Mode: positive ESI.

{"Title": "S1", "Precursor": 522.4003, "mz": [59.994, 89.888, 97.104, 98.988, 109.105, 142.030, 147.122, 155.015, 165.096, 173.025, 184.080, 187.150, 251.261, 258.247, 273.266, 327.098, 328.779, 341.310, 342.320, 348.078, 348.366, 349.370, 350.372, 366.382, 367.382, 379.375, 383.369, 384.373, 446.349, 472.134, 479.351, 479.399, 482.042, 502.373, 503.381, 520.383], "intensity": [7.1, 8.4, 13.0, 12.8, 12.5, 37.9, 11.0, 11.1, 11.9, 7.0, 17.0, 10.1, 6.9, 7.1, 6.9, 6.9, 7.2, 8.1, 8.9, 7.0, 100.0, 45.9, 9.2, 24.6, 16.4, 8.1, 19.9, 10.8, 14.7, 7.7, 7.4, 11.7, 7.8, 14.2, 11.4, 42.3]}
Precursor loses HNCO to 479.399. No confident formula. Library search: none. Observed at 11.5 min.

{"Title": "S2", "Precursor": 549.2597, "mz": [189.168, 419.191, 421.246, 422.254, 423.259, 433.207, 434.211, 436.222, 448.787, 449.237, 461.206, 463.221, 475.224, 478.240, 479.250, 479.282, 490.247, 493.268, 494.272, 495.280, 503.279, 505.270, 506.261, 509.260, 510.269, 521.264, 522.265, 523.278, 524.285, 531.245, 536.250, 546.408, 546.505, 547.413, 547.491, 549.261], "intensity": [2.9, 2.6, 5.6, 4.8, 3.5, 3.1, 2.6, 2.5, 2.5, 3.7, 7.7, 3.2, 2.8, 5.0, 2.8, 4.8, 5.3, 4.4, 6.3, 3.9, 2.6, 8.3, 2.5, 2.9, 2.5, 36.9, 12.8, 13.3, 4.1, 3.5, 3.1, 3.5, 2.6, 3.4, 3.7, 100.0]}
Precursor loses CO to 521.264, CO2 to 505.270. No confident formula. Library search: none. Observed at 11.6 min.

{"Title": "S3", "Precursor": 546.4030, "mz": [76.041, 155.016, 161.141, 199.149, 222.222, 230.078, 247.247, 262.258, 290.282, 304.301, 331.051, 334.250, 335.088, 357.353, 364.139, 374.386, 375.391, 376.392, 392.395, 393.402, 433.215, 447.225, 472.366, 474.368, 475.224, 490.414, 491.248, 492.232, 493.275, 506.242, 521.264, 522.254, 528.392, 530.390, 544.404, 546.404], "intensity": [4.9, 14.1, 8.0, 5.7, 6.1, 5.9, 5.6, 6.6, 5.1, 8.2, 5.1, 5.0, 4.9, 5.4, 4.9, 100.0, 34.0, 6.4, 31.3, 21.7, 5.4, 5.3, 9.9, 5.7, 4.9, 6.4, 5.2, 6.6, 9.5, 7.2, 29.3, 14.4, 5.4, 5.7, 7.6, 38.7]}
Fragments with one fitting formula: 161.141 C6H17N4O+. Formula candidates: C30H52N5O4+ (score 0.09, explains 61%). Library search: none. Observed at 11.8 min.

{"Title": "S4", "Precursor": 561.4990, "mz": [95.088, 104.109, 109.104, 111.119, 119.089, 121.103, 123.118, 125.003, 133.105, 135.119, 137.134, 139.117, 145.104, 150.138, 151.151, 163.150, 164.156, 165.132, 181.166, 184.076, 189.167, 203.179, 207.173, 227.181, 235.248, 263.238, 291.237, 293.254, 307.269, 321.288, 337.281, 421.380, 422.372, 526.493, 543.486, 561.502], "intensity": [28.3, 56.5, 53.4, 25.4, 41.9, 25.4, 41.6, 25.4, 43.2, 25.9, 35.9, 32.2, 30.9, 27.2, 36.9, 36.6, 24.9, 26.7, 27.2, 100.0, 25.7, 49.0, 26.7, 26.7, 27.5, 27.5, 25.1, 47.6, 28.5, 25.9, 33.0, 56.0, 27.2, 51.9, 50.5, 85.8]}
Precursor loses H2O to 543.486. Fragments with one fitting formula: 163.150 C12H19+, 137.134 C10H17+, 135.119 C10H15+, 123.118 C9H15+, 121.103 C9H13+, 104.109 C5H14NO+, 95.088 C7H11+. Often a marker: 104.109 (choline); isomers are possible. No confident formula. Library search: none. Observed at 12.1 min.

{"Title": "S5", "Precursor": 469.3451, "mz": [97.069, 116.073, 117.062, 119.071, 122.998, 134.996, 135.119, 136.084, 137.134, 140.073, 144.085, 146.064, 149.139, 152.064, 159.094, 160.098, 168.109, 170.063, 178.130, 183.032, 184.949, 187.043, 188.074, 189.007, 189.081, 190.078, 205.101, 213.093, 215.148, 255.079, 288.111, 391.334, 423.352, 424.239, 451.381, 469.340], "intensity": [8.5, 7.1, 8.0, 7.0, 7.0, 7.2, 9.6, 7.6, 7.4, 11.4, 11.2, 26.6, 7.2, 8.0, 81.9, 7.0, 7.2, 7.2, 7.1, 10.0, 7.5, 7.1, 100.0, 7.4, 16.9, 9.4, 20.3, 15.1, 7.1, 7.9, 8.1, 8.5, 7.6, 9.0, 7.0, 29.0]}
Ion formula probably C29H45N2O3+. Observed at 12.2 min.

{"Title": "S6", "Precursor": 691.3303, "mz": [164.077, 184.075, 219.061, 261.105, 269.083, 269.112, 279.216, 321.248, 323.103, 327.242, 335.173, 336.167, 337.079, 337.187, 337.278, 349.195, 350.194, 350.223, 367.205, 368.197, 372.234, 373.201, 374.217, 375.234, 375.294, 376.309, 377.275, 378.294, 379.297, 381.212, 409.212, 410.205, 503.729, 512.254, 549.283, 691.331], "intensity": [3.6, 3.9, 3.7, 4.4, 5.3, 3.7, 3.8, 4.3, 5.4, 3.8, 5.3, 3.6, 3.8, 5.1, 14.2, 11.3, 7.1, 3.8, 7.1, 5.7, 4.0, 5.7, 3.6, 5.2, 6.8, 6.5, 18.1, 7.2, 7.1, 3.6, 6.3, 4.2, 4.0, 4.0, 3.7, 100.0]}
No confident formula. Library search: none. Observed at 12.2 min.

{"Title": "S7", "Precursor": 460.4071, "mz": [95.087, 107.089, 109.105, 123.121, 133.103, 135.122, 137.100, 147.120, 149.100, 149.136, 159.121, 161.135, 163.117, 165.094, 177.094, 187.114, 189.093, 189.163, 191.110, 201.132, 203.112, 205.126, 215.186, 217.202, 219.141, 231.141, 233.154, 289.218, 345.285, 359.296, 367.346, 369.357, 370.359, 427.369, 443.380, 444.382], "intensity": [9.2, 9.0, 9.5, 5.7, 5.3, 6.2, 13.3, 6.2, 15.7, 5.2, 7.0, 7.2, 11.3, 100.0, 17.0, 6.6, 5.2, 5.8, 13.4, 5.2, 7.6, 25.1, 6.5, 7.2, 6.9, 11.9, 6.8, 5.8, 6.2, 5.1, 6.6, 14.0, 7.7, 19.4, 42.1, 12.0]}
Precursor loses NH3 to 443.380. Fragments with one fitting formula: 95.087 C7H11+. No confident formula. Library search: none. Observed at 12.2 min.

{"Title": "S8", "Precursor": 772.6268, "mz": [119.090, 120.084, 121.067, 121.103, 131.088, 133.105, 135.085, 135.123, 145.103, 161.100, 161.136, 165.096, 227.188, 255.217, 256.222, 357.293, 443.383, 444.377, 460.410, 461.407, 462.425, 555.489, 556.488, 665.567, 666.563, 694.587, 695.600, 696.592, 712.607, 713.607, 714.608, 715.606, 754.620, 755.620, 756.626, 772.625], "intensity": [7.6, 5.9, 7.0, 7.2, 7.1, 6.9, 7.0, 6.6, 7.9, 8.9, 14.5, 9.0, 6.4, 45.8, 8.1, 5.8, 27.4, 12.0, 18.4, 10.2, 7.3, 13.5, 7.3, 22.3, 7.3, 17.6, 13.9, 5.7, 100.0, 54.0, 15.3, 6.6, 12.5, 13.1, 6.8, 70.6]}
Precursor loses H2O to 754.620, C2H4O2 to 712.607, C6H6 to 694.587. Fragments with one fitting formula: 121.103 C9H13+. No confident formula. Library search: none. Observed at 12.3 min.

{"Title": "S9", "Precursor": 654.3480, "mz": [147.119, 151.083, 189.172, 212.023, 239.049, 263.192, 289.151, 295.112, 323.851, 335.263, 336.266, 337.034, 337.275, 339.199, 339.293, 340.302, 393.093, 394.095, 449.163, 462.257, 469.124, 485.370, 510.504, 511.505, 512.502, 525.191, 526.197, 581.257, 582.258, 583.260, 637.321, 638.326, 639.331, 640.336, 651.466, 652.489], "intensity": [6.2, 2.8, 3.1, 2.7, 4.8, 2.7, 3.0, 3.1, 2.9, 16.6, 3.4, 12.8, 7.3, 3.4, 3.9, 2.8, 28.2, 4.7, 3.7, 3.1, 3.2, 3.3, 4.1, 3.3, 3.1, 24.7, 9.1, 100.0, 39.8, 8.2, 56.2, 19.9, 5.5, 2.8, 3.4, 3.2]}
Precursor loses NH3 to 637.321. Formula candidates: C33H52NO12+ (score 0.33, explains 95%); C37H52NO7S+ (score 0.08, explains 95%). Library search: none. Observed at 12.3 min.

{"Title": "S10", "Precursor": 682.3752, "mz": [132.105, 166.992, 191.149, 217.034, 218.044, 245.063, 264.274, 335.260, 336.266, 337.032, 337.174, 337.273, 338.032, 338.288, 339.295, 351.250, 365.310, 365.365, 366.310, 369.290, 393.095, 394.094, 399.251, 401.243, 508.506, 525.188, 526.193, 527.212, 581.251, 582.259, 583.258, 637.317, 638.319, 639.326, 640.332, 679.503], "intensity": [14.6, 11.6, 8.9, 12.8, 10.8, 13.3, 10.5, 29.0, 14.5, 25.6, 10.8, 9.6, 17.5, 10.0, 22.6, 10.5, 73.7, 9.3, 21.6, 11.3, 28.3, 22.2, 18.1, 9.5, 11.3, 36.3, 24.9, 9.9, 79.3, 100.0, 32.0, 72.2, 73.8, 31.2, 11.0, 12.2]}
Precursor loses C3H6 to 640.332, C2H7N to 637.317. Formula candidates: C42H52NO7+ (score 0.10, explains 97%). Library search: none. Observed at 12.4 min.

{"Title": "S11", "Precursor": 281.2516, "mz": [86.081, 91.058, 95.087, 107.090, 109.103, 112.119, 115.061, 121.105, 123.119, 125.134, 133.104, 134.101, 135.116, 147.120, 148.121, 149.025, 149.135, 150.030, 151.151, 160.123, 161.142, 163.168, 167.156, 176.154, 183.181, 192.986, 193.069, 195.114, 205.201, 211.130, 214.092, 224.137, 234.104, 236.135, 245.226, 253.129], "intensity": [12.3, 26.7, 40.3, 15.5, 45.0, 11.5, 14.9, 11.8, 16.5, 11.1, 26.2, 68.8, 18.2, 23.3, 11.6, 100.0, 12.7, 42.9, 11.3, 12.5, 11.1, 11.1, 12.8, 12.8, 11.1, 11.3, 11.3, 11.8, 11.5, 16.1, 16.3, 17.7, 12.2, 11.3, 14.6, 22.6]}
Ion formula probably C18H33O2+. This scan alone may not settle the call. Some main peaks are unassigned, so the spectrum may be mixed. Observed at 12.4 min.

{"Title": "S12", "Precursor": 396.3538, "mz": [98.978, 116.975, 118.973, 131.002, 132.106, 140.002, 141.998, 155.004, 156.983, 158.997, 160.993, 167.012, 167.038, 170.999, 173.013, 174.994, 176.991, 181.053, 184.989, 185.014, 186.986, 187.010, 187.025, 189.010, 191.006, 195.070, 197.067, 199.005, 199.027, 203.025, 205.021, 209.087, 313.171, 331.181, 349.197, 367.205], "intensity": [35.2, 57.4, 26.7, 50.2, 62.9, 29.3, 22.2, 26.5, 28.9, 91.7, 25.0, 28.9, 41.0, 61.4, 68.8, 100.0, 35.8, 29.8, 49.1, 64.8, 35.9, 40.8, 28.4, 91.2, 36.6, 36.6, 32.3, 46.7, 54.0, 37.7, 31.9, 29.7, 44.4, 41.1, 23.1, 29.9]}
Ion formula probably C24H46NO3+. Some main peaks are unassigned, so the spectrum may be mixed. Observed at 12.5 min.

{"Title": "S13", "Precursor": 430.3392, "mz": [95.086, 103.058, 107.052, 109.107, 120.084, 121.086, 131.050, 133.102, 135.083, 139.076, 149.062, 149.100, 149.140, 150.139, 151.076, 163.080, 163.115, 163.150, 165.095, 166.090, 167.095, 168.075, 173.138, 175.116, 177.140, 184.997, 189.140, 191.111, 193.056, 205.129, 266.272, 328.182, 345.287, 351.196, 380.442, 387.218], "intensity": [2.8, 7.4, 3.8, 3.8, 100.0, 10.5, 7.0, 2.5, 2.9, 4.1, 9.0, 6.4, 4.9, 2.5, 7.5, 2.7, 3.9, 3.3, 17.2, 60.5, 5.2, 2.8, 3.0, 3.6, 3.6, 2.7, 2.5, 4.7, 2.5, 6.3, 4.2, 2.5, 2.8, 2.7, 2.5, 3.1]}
Formula candidates: C24H48NO3S+ (score 0.08, explains 87%). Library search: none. Observed at 12.5 min.

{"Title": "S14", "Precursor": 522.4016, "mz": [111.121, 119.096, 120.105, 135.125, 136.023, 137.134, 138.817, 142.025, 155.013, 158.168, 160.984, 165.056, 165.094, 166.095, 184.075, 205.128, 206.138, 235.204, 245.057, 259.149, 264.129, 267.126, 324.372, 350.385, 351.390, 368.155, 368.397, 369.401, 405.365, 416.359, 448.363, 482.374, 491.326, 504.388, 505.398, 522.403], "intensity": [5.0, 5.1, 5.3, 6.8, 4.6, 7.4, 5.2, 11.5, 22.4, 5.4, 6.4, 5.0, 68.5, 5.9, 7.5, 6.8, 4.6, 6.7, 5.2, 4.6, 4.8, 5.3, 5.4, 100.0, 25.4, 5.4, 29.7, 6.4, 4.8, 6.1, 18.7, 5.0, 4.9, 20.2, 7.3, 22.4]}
Fragments with one fitting formula: 158.168 C8H20N3+, 137.134 C10H17+. No confident formula. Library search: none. Observed at 12.5 min.

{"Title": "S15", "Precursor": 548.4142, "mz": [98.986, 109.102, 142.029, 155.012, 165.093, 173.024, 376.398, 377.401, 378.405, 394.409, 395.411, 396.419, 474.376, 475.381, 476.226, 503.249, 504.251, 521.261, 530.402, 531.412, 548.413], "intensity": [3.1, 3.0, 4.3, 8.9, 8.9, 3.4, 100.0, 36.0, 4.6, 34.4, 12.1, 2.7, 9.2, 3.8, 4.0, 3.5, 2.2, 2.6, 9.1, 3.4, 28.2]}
Likely the lipid LPE O-24:2 (C29H58NO6P, [M+H]+). Observed at 12.6 min.
Assigned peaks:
548.413: C29H59NO6P+ precursor
530.402: C29H57NO5P+ loss of H2O
394.409: C26H52NO+ loss of C3H7O5P
376.398: C26H50N+ loss of C3H9O6P
165.093: C10H13O2+

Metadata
Organism: Homo sapiens
Instrument: maXis
Study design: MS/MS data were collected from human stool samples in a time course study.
Material: stool
Method: maXis instrument, MS/MS
Study: Human Stool Study from Human Stool
Tags: Human, Time Course, Stool
